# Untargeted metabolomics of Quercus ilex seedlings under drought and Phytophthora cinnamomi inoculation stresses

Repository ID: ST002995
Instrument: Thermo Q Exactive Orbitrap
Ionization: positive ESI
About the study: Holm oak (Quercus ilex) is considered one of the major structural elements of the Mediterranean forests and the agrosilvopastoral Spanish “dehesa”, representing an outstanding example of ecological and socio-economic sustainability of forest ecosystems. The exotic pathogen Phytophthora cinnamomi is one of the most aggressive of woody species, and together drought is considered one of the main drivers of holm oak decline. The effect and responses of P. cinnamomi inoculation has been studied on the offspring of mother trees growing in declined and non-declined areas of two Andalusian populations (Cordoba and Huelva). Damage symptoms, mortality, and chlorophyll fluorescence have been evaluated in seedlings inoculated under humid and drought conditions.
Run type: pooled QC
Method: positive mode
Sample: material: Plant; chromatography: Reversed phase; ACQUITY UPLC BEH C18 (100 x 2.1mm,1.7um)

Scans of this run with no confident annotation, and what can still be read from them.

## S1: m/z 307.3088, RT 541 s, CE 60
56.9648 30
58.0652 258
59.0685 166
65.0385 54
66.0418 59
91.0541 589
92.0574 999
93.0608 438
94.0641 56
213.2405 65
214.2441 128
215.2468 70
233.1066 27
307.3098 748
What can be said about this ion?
Fragments with one fitting formula: 91.0541 C7H7+, 65.0385 C5H5+, 58.0652 C3H8N+.

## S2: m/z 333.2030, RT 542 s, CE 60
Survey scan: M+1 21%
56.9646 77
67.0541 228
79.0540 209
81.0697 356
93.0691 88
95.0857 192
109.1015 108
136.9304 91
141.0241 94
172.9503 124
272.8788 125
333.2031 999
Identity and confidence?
Best ion formula, uncertain: C18H30NaO4+. This spectrum alone may not be enough to confirm it. Estimated probability 0.74.
Assigned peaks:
67.0541 C5H7+
79.0540 C6H7+
81.0697 C6H9+
93.0691 C7H9+
95.0857 C7H11+
109.1015 C8H13+
333.2031 C18H30NaO4+ precursor

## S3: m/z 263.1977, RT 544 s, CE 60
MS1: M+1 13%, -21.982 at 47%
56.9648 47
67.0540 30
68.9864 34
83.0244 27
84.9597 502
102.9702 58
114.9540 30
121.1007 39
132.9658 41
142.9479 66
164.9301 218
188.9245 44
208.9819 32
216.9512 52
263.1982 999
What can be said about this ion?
Likely inorganic or metal-containing ion. Estimated probability 0.80.
